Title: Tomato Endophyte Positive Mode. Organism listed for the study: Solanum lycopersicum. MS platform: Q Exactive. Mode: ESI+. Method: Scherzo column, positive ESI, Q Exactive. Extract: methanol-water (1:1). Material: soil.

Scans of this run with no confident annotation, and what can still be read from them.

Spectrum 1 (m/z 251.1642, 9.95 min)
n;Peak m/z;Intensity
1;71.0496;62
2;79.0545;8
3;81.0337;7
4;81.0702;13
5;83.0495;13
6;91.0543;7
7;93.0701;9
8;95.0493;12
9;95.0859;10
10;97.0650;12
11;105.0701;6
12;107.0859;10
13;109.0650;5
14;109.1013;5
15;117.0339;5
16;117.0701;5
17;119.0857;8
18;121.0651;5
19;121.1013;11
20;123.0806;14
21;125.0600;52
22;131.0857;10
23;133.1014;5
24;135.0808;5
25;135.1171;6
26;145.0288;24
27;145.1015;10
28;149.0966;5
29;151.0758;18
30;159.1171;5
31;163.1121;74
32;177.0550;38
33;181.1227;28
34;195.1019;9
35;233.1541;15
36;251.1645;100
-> Mass differences fit H2O to 233.1541, C4H8 to 195.1019. Ion C15H23O3+, likely [M+H]+ of C15H22O3; structure open.

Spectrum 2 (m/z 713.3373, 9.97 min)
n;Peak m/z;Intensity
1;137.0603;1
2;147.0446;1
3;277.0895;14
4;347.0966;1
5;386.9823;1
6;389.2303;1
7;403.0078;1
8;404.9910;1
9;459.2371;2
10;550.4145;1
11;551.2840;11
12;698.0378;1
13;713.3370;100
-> Mass differences fit C6H10O5 to 551.2840. Tentative formulas, best first: C33H54NaO15+ (score 0.31, explains 83%). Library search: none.

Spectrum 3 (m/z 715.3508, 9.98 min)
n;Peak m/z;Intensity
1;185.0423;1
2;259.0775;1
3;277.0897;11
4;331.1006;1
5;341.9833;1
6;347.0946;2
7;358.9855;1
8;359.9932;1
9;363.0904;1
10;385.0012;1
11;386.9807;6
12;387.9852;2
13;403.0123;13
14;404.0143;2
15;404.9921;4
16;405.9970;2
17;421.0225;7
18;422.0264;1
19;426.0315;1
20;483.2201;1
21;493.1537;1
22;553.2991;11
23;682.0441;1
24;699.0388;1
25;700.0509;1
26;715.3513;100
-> Mass differences fit C6H10O5 to 553.2991. Best ion formula, uncertain: C33H56NaO15+. This scan alone may not settle the call.

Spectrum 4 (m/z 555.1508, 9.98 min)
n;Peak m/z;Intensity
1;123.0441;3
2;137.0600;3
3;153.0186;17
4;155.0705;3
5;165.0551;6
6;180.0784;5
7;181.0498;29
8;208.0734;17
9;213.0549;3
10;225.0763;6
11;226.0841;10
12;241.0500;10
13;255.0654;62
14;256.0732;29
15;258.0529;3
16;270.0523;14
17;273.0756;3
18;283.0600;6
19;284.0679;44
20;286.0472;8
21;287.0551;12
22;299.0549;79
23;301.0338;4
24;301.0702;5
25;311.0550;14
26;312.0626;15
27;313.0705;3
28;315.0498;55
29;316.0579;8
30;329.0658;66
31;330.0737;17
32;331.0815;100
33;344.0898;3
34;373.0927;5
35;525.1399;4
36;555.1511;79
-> Peaks explained: 331.0815 C17H15O7+, 329.0658 C17H13O7+, 299.0549 C16H11O6+, 255.0654 C15H11O4+. Ion C28H27O12+, likely [M+H]+ of C28H26O12; structure open.
Structure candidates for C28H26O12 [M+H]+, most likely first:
  COc1cc(C(=O)C(CO)Oc2c(OC)cc(-c3cc(=O)c4c(O)cc(O)cc4o3)cc2OC)cc(OC)c1O (in silico) (20%)
  something else (80%)

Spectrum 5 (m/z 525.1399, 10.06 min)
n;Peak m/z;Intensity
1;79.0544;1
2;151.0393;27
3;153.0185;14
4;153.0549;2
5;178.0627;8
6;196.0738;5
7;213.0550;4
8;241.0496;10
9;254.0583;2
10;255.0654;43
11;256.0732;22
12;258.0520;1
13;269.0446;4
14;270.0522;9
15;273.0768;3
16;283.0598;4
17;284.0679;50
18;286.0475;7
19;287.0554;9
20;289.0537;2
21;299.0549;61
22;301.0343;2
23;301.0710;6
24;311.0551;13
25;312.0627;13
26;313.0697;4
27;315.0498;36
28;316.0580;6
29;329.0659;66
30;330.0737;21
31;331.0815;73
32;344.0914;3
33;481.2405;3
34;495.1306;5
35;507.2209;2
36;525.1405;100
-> Main product ions: 331.0815 C17H15O7+, 329.0659 C17H13O7+, 299.0549 C16H11O6+, 255.0654 C15H11O4+. Ion C27H25O11+, likely [M+H]+ of C27H24O11; structure open.
Structure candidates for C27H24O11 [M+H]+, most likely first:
  COc1cc(C(=O)C(CO)Oc2c(OC)cc(-c3cc(=O)c4c(O)cc(O)cc4o3)cc2OC)ccc1O (in silico) (20%)
  something else (80%)

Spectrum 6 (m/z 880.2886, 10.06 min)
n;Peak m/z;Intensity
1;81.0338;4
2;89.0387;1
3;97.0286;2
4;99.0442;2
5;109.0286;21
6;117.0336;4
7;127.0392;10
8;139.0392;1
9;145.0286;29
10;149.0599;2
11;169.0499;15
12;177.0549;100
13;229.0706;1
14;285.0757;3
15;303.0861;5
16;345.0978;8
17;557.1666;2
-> Assigned ions: 177.0549 C10H9O3+, 169.0499 C8H9O4+, 145.0286 C9H5O2+, 109.0286 C6H5O2+. Tentatively COc1cc(C=CC(=O)OCC2OC(COC(C)=O)(OC3OC(COC(C)=O)C(O)C(OC(C)=O)C3OC(C)=O)C(OC(=O)C=Cc3ccc(O)c(OC)c3)C2O)ccc1O or a related isomer (C40H46O21, [M+NH4]+). Class: Carboxylic acids and derivatives.
Structure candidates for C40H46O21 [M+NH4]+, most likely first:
  COc1cc(C=CC(=O)OCC2OC(COC(C)=O)(OC3OC(COC(C)=O)C(OC(C)=O)C(O)C3OC(C)=O)C(OC(=O)C=Cc3ccc(O)c(OC)c3)C2O)ccc1O (30%)
  COc1cc(C=CC(=O)OCC2OC(COC(C)=O)(OC3OC(COC(C)=O)C(O)C(OC(C)=O)C3OC(C)=O)C(OC(=O)C=Cc3ccc(O)c(OC)c3)C2O)ccc1O (19%)
  COc1cc(C=CC(=O)OCC2OC(COC(C)=O)(OC3OC(COC(C)=O)C(OC(C)=O)C(OC(C)=O)C3O)C(OC(=O)C=Cc3ccc(O)c(OC)c3)C2O)ccc1O (9%)
  something else (42%)

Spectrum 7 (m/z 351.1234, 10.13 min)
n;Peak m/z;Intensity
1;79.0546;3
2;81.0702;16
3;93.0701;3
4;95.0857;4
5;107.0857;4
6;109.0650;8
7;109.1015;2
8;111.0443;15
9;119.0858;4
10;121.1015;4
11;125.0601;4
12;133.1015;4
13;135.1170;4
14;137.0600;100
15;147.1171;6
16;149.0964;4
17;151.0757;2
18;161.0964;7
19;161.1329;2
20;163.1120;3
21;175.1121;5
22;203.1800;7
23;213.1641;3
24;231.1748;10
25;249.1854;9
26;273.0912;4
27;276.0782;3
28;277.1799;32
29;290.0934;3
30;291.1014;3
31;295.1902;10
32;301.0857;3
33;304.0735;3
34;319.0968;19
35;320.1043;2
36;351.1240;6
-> Mass differences fit CH4O to 319.0968. Fragments: 319.0968 C20H15O4+, 137.0600 C8H9O2+, 81.0702 C6H9+. Best ion formula, uncertain: C21H19O5+.

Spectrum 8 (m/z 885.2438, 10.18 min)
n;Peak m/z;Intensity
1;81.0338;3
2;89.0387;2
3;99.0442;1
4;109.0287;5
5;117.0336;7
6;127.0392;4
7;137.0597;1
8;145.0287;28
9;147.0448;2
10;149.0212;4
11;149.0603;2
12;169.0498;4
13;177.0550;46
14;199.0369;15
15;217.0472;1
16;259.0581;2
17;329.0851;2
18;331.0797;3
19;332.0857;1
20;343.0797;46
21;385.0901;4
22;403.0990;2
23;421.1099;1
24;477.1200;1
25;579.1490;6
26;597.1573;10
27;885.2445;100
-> Tentatively COc1cc(C=CC(=O)OCC2OC(COC(C)=O)(OC3OC(COC(C)=O)C(O)C(OC(C)=O)C3OC(C)=O)C(OC(=O)C=Cc3ccc(O)c(OC)c3)C2O)ccc1O or a related isomer (C40H46O21, [M+Na]+). Class: Carboxylic acids and derivatives.
Structure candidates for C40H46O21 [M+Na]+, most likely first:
  COc1cc(C=CC(=O)OCC2OC(COC(C)=O)(OC3OC(COC(C)=O)C(OC(C)=O)C(O)C3OC(C)=O)C(OC(=O)C=Cc3ccc(O)c(OC)c3)C2O)ccc1O (30%)
  COc1cc(C=CC(=O)OCC2OC(COC(C)=O)(OC3OC(COC(C)=O)C(O)C(OC(C)=O)C3OC(C)=O)C(OC(=O)C=Cc3ccc(O)c(OC)c3)C2O)ccc1O (19%)
  COc1cc(C=CC(=O)OCC2OC(COC(C)=O)(OC3OC(COC(C)=O)C(OC(C)=O)C(OC(C)=O)C3O)C(OC(=O)C=Cc3ccc(O)c(OC)c3)C2O)ccc1O (12%)
  COc1cc(C=CC(=O)OCC2OC(CO)(OC3OC(COC(C)=O)C(OC(C)=O)C(OC(C)=O)C3OC(C)=O)C(OC(=O)C=Cc3ccc(O)c(OC)c3)C2O)ccc1O (6%)
  something else (33%)

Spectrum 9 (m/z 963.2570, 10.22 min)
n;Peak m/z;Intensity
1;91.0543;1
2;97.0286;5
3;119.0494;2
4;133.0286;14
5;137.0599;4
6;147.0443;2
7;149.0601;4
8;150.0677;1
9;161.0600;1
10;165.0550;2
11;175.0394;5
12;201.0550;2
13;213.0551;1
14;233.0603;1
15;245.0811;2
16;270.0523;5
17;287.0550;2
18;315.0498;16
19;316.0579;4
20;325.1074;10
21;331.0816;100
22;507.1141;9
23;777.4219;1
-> Peaks explained: 331.0816 C17H15O7+, 315.0498 C16H11O7+, 133.0286 C8H5O2+. Best ion formula, uncertain: C47H47O22+.

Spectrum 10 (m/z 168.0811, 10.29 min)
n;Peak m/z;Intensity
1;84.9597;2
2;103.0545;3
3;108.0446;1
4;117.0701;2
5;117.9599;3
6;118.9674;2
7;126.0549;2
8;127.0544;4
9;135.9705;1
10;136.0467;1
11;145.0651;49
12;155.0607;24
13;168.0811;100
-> Best ion formula, uncertain: C12H10N+. Another ion of the same compound would help confirm this.

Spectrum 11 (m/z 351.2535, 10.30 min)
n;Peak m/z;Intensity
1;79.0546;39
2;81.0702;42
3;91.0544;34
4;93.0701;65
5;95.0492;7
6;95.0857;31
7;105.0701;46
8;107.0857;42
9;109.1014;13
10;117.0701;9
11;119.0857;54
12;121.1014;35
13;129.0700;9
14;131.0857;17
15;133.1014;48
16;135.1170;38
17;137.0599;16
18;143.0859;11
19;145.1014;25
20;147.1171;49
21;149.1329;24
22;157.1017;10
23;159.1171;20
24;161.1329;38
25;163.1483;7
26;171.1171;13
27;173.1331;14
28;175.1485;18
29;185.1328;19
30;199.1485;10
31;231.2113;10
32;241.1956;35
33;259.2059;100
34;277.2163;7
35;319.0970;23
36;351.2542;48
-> Fragment formulas: 259.2059 C18H27O+, 147.1171 C11H15+, 119.0857 C9H11+, 93.0701 C7H9+. Likely the lipid MG 18:4 (C21H34O4, [M+H]+).

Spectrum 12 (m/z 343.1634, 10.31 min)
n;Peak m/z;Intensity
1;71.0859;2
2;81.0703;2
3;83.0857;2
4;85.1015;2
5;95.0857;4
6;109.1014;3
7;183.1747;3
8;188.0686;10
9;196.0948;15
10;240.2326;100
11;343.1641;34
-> Fragment formulas: 196.0948 C8H15NNaO3+, 188.0686 C9H11NNaO2+. Ion C17H24N2NaO4+, likely [M+Na]+ of C17H24N2O4; structure open. Much of the strong signal is not assigned to this ion.

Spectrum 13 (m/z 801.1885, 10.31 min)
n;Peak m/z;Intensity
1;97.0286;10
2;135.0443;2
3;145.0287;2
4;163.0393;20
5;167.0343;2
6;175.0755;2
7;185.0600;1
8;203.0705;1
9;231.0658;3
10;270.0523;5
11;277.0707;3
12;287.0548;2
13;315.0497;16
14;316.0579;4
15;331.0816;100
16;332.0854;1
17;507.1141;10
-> Main product ions: 331.0816 C17H15O7+, 315.0497 C16H11O7+, 163.0393 C9H7O3+, 97.0286 C5H5O2+. Ion C37H37O20+, likely [M+H]+ of C37H36O20; structure open. Class: Flavonoids.
Structure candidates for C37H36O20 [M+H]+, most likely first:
  COc1cc(-c2cc(=O)c3c(O)cc(OC4OC(C(=O)O)C(O)C(O)C4OC4OCC(O)(COC(=O)C=Cc5ccc(O)c(O)c5)C4O)cc3o2)cc(OC)c1O (in silico) (11%)
  something else (89%)

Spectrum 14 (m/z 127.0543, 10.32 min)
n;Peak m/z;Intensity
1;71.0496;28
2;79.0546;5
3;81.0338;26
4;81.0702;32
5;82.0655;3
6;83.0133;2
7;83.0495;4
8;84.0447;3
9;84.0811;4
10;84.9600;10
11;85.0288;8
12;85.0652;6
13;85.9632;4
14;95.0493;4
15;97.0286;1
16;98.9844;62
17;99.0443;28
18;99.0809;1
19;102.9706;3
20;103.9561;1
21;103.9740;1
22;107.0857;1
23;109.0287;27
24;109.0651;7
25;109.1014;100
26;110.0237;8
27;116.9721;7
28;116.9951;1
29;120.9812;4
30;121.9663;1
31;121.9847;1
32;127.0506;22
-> Best ion formula, uncertain: C10H7+. This scan alone may not settle the call. Much of the strong signal is not assigned to this ion.

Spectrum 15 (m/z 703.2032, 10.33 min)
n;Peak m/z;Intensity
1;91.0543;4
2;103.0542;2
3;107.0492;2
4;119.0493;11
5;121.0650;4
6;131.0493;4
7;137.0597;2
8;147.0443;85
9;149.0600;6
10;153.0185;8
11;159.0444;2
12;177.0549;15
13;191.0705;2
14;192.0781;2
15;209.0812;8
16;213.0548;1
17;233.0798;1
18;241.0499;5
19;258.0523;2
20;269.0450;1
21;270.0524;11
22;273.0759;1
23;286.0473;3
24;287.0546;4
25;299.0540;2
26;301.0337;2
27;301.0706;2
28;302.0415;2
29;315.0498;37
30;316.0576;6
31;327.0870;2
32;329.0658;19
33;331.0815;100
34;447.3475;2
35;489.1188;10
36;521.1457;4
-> Peaks explained: 331.0815 C17H15O7+, 329.0658 C17H13O7+, 315.0498 C16H11O7+, 177.0549 C10H9O3+, 147.0443 C9H7O2+, 119.0493 C8H7O+. Best ion formula, uncertain: C37H35O14+.

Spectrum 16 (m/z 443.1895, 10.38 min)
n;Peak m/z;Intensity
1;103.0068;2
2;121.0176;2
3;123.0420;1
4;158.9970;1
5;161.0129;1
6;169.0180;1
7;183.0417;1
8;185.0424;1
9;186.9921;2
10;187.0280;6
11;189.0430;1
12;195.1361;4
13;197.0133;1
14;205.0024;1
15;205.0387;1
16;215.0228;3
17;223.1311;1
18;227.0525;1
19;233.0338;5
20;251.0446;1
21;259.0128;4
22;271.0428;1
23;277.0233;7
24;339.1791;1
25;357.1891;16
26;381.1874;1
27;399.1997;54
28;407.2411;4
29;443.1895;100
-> Mass differences fit CO2 to 399.1997, C3H2O3 to 357.1891. Ion C19H32NaO10+, likely [M+Na]+ of C19H32O10; structure open. This scan alone may not settle the call.
